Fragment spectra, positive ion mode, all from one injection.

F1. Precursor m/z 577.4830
(95.0855 100) = C7H11+; (81.0699 92) = C6H9+; (57.0702 62) = C4H9+; (67.0543 61) = C5H7+; (83.0855 54) = C6H11+; (109.1012 54) = C8H13+; (69.0700 49) = C5H9+; (71.0856 44) = C5H11+; (97.1012 38) = C7H13+; (123.1168 35) = C9H15+; (59.0494 33) = C3H7O+; (85.1012 28) = C6H13+; (121.1011 25) = C9H13+; (93.0699 24) = C7H9+; (135.1167 22) = C10H15+; (279.2321 21) = C18H31O2+; (55.0545 20) = C4H7+; (107.0856 18) = C8H11+; (111.1168 14) = C8H15+; (265.2527 12) = C18H33O+; (137.1326 12) = C10H17+; (149.1324 11) = C11H17+; (79.0543 11) = C6H7+; (239.2368 10) = C16H31O+; (263.2368 9) = C18H31O+; (147.1166 9) = C11H15+; (82.0732 8); (161.1322 8) = C12H17+
Result: Tentative composition C36H65O5+. Class: Glycerolipids. This scan alone may not settle the call. Elutes at 574 s.

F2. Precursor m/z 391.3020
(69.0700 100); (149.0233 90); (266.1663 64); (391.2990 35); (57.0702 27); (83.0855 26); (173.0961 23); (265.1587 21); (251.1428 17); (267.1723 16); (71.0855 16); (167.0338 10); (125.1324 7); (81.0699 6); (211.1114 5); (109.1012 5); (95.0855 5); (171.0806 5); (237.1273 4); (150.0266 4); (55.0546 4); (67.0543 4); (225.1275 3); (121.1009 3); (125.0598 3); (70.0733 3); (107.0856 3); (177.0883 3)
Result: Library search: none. No formula scored well. By mass alone: 125.1324 C9H17+, 109.1012 C8H13+, 95.0855 C7H11+, 83.0855 C6H11+, 81.0699 C6H9+, 71.0855 C5H11+, 69.0700 C5H9+, 57.0702 C4H9+. Elutes at 580 s.

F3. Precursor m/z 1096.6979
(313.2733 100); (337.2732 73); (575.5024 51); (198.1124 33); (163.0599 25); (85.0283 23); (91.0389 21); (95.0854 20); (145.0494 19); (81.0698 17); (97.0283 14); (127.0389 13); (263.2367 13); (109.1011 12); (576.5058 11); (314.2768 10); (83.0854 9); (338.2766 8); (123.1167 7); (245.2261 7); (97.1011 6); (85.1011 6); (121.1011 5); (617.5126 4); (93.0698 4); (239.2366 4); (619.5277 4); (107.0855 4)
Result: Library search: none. No formula scored well. By mass alone: 163.0599 C6H11O5+, 145.0494 C6H9O4+, 127.0389 C6H7O3+, 123.1167 C9H15+, 121.1011 C9H13+, 109.1011 C8H13+, 97.1011 C7H13+, 97.0283 C5H5O2+, 95.0854 C7H11+, 91.0389 C3H7O3+, 85.1011 C6H13+, 85.0283 C4H5O2+, 83.0854 C6H11+, 81.0698 C6H9+. Commonly read as 163.0599 (hexose oxonium), though other structures fit. Elutes at 579 s.

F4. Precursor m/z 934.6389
(415.1745 100) = C23H27O7+; (527.2999 73) = C31H43O7+; (471.2370 72) = C27H35O7+; (219.1741 49) = C15H23O+; (163.1115 48) = C11H15O+; (83.0491 26) = C5H7O+; (563.2265 24); (107.0491 20) = C7H7O+ hydroxybenzyl; (149.0596 19) = C9H9O2+; (637.2994 18) = C36H45O10+; (581.2374 18) = C32H37O10+; (675.3508 17); (619.2886 17); (731.4136 16); (693.3613 10) = C40H53O10+; (416.1778 10); (528.3032 10); (583.3621 9) = C35H51O7+; (472.2407 9); (205.1222 7) = C13H17O2+; (267.1226 6) = C14H19O5+; (639.4230 6); (365.1951 5) = C20H29O6+; (309.1330 4) = C16H21O6+; (159.0803 4) = C11H11O+; (564.2300 4); (732.4175 4); (676.3541 3)
Result: [M+NH4]+ of C56H84O10, probably CC(C)(C)c1cc(CCC(=O)OCC(CO)(COC(=O)CCc2cc(C(C)(C)C)c(O)c(C(C)(C)C)c2)COC(=O)CCc2cc(C(C)(C)C)c(O)c(C(C)(C)C)c2)cc(C(C)(C)C)c1O. Elutes at 576 s.
Structure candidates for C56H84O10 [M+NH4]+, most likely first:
  CC(C)(C)c1cc(CCC(=O)OCC(CO)(COC(=O)CCc2cc(C(C)(C)C)c(O)c(C(C)(C)C)c2)COC(=O)CCc2cc(C(C)(C)C)c(O)c(C(C)(C)C)c2)cc(C(C)(C)C)c1O, p=75%
  other, p=25%

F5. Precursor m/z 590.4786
(275.2003 100) = C18H27O2+; (293.2109 41) = C18H29O3+; (81.0699 20) = C6H9+; (149.0960 19) = C10H13O+; (95.0855 19) = C7H11+; (107.0855 19) = C8H11+; (67.0544 15) = C5H7+; (109.1012 14) = C8H13+; (147.1167 13) = C11H15+; (133.1012 13) = C10H13+; (121.1012 12) = C9H13+; (277.2160 12) = C18H29O2+; (189.1121 11) = C9H17O4+; (93.0698 10) = C7H9+; (119.0855 10) = C9H11+; (276.2037 9); (125.0960 9) = C8H13O+; (83.0855 9) = C6H11+; (79.0542 8) = C6H7+; (105.0699 8) = C8H9+; (213.0757 7) = C10H13O5+; (135.1167 7) = C10H15+; (257.1899 7) = C18H25O+; (279.2314 7) = C18H31O2+; (55.0545 7) = C4H7+; (107.0491 7) = C7H7O+; (97.1011 7) = C7H13+; (161.1324 6) = C12H17+
Result: Likely formula C36H60O5 ([M+NH4]+, ion C36H64NO5+). This scan alone may not settle the call. Elutes at 574 s.

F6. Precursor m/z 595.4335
(595.4327 100) = C36H60NaO5+ precursor; (317.2083 58) = C18H30NaO3+; (315.1927 29) = C18H28NaO3+; (318.2118 5); (319.2242 4) = C18H32NaO3+; (339.3251 4) = C22H43O2+; (316.1965 2); (95.0855 2); (81.0699 2); (194.1175 2); (114.0548 1); (340.3285 1); (67.0544 1)
Result: Tentative composition C36H60NaO5+. Elutes at 574 s.

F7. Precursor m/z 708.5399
(401.2060 100); (109.1011 92) = C8H13+; (95.0855 70) = C7H11+; (81.0699 70) = C6H9+; (67.0543 63) = C5H7+; (145.0970 58); (491.3725 48) = C30H51O5+; (393.2636 43) = C23H37O5+; (59.0606 36); (501.3910 33); (107.0856 33) = C8H11+; (83.0854 30) = C6H11+; (93.0698 30) = C7H9+; (69.0701 28) = C5H9+; (147.1166 28) = C11H15+; (495.2664 27); (123.1169 26) = C9H15+; (120.9665 26); (149.1322 26) = C11H17+; (121.1010 26) = C9H13+; (173.1182 25); (119.0855 24) = C9H11+; (85.0758 23); (97.1010 22) = C7H13+; (165.1275 22) = C11H17O+; (135.1169 20) = C10H15+; (105.0700 20) = C8H9+; (184.0734 19) = C9H12O4+•
Result: Tentative composition C41H74NO8+. Elutes at 576 s.

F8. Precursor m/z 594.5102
(95.0855 100) = C7H11+; (113.0960 58) = C7H13O+; (279.2318 47) = C18H31O2+; (81.0699 43) = C6H9+; (109.1012 33) = C8H13+; (67.0543 26) = C5H7+; (315.1928 24); (297.2422 23) = C18H33O3+; (194.1176 22) = C11H16NO2+; (123.1168 21) = C9H15+; (317.2084 14); (453.3067 13); (114.0550 13); (69.0699 12) = C5H9+; (83.0855 11) = C6H11+; (481.3013 10); (135.1169 10) = C10H15+; (137.1326 9) = C10H17+; (261.2213 9) = C18H29O+; (121.1012 9) = C9H13+; (97.1012 8) = C7H13+; (93.0699 8) = C7H9+; (107.0854 8) = C8H11+; (157.0970 8); (313.2733 7) = C19H37O3+; (55.0545 6) = C4H7+; (133.1013 6) = C10H13+; (149.1324 6) = C11H17+
Result: Tentative composition C36H68NO5+. Elutes at 578 s.

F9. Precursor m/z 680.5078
(109.1011 100) = C8H13+; (491.3725 87) = C30H51O5+ (C9H19NO3 lost); (383.2422 72) = C21H35O6+; (67.0543 56) = C5H7+; (173.1171 37) = C9H17O3+; (81.0699 20) = C6H9+; (95.0855 19) = C7H11+; (492.3759 14); (155.1065 11) = C9H15O2+; (119.0854 10) = C9H11+; (384.2456 8); (83.0855 8) = C6H11+; (93.0698 6) = C7H9+; (465.1311 6); (609.2603 6); (137.0960 6) = C9H13O+; (263.2365 5) = C18H31O+; (91.0541 5) = C7H7+; (123.1167 5) = C9H15+; (110.1044 4); (111.0803 4); (107.0855 4); (69.0699 4); (121.1011 4); (229.1432 4); (55.0545 3); (79.0542 3); (71.0492 3)
Result: Tentative composition C39H70NO8+. Elutes at 575 s.

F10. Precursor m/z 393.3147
(393.3149 100) = C28H41O+ precursor; (69.0700 26) = C5H9+; (182.1176 18); (83.0855 10) = C6H11+; (95.0855 7) = C7H11+; (109.1011 6) = C8H13+; (268.1819 6) = C19H24O+•; (57.0702 6) = C4H9+; (173.0962 6) = C12H13O+; (213.1634 6) = C16H21+ (C12H20O lost); (149.0232 6); (195.1168 6) = C15H15+ (C13H26O lost); (157.1011 5) = C12H13+; (241.1585 5) = C17H21O+ (C11H20 lost); (225.1634 5) = C17H21+ (C11H20O lost); (81.0698 5) = C6H9+; (155.0854 5) = C12H11+; (227.1431 5) = C16H19O+ (C12H22 lost); (251.1795 5) = C19H23+ (C9H18O lost); (143.0855 4) = C11H11+; (269.1894 4) = C19H25O+ (C9H16 lost); (183.1167 4) = C14H15+; (197.1325 4) = C15H17+ (C13H24O lost); (97.1013 4) = C7H13+; (213.1274 4) = C15H17O+ (C13H24 lost); (267.1743 4) = C19H23O+ (C9H18 lost); (154.0499 4); (249.1637 4) = C19H21+ (C9H20O lost)
Result: Likely formula C28H40O ([M+H]+, ion C28H41O+). Elutes at 576 s.
Structure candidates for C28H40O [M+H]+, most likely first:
  Ergosta-4,6,8(14),22-tetraen-3-one, CC(C)C(C)C=CC(C)C1CCC2=C3C=CC4=CC(=O)CCC4(C)C3CCC21C, p=39%
  other, p=61%

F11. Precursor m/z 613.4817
(613.4818 100) = C39H65O5+ precursor; (292.1543 43); (81.0699 37) = C6H9+; (95.0855 35) = C7H11+; (570.4512 33); (571.4540 26); (67.0544 24) = C5H7+; (259.2055 18) = C18H27O+; (93.0699 18) = C7H9+; (147.1168 18) = C11H15+; (109.1012 18) = C8H13+; (133.1012 18) = C10H13+; (304.1540 16); (69.0700 16) = C5H9+; (119.0855 16) = C9H11+; (337.2738 16) = C21H37O3+; (121.1012 16) = C9H13+; (159.1168 14) = C12H15+; (145.1012 14) = C11H13+; (161.1324 14) = C12H17+; (83.0855 14) = C6H11+; (135.1168 14) = C10H15+; (107.0855 14) = C8H11+; (293.1578 12); (105.0699 12) = C8H9+; (173.1322 11) = C13H17+; (123.1168 10) = C9H15+; (131.0855 10) = C10H11+
Result: Tentative composition C39H65O5+. Elutes at 580 s.

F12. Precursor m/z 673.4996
(673.4988 100) = C39H70NaO7+ precursor; (335.2189 14) = C18H32NaO4+; (337.2350 7) = C18H34NaO4+; (391.2452 5) = C21H36NaO5+; (109.1011 5) = C8H13+; (95.0855 4) = C7H11+; (393.2612 4) = C21H38NaO5+; (81.0698 4) = C6H9+; (67.0543 4) = C5H7+; (336.2224 3); (83.0855 2) = C6H11+; (227.1278 2) = C12H19O4+; (97.1013 2) = C7H13+; (57.0702 2) = C4H9+; (69.0700 2) = C5H9+; (313.2730 2) = C19H37O3+; (71.0857 2) = C5H11+; (184.0734 2) = C9H12O4+•; (339.2877 2) = C19H40NaO3+; (467.3724 1) = C28H51O5+; (319.2243 1) = C18H32NaO3+; (107.0857 1) = C8H11+; (135.1169 1) = C10H15+; (229.1435 1) = C12H21O4+; (337.2742 1) = C21H37O3+; (125.0961 1) = C8H13O+; (121.1014 1) = C9H13+; (282.2790 1)
Result: Tentative composition C39H70NaO7+. Elutes at 577 s.

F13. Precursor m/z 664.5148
(293.2124 100); (337.2736 52) = C21H37O3+; (629.4769 27) = C39H65O6+ (H2O + NH3 lost); (81.0699 26) = C6H9+; (311.2034 26); (95.0855 24) = C7H11+; (67.0544 23) = C5H7+; (367.2477 17) = C21H35O5+; (109.1012 14) = C8H13+; (69.0700 13) = C5H9+; (71.0856 13) = C5H11+; (93.0699 12) = C7H9+; (99.0805 12) = C6H11O+; (107.0856 11) = C8H11+; (181.1046 11); (83.0855 11) = C6H11+; (294.2143 10); (97.1012 9) = C7H13+; (55.0546 9) = C4H7+; (275.2029 9); (121.1013 8) = C9H13+; (125.0961 8) = C8H13O+; (79.0542 8) = C6H7+; (133.1013 7) = C10H13+; (145.0970 7); (385.2406 7); (135.1169 7) = C10H15+; (630.4799 6)
Result: Likely formula C39H66O7 ([M+NH4]+, ion C39H70NO7+). This scan alone may not settle the call. Elutes at 578 s.

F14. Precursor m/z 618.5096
(275.2005 100) = C18H27O2+; (81.0699 65) = C6H9+; (293.2108 64) = C18H29O3+; (95.0855 60) = C7H11+; (67.0544 45) = C5H7+; (618.5164 45) = C38H68NO5+ precursor; (109.1013 36) = C8H13+; (69.0700 29) = C5H9+; (107.0855 28) = C8H11+; (93.0699 28) = C7H9+; (121.1012 25) = C9H13+; (135.1169 24) = C10H15+; (83.0856 23) = C6H11+; (279.2324 22) = C18H31O2+; (277.2165 22) = C18H29O2+; (123.1169 21) = C9H15+; (97.1012 21) = C7H13+; (133.1011 19) = C10H13+; (55.0546 18) = C4H7+; (119.0855 18) = C9H11+; (107.0491 17) = C7H7O+; (261.2216 15) = C18H29O+; (149.1323 15) = C11H17+; (163.1113 15) = C11H15O+; (149.0961 15) = C10H13O+; (105.0700 15) = C8H9+; (147.1167 14) = C11H15+; (71.0856 13) = C5H11+
Result: Tentative composition C38H68NO5+. Another ion of the same compound would help confirm this. Elutes at 577 s.

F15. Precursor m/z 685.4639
(685.4626 100) = C39H66NaO8+ precursor; (513.3544 28) = C30H50NaO5+ (C9H16O3 lost); (109.1011 22) = C8H13+; (405.2241 19) = C21H34NaO6+; (67.0543 13) = C5H7+; (195.0991 12) = C9H16NaO3+; (81.0698 6) = C6H9+; (173.1170 6) = C9H17O3+; (95.0855 6) = C7H11+; (491.3723 5) = C30H51O5+ (C9H15NaO3 lost); (514.3577 5); (210.1487 4); (308.2942 3); (83.0854 2) = C6H11+; (119.0855 2) = C9H11+; (93.0698 2) = C7H9+; (69.0699 2) = C5H9+; (406.2281 2); (383.2427 2) = C21H35O6+; (228.1594 2); (282.2786 2); (155.1063 2) = C9H15O2+; (60.0446 2); (100.1120 2); (196.1329 2); (55.0545 1) = C4H7+; (121.1010 1) = C9H13+; (107.0855 1) = C8H11+
Result: Tentative composition C39H66NaO8+. Elutes at 575 s.

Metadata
Species: Alternaria
MS platform: Q Exactive
Material: fungal culture extract
Method: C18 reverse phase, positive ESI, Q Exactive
Extract: ethyl acetate
Time: 3 weeks
Data set: Chemical and Genetic Fungal Diversity
Tags: LCMS, ALTERNARIA
Accession: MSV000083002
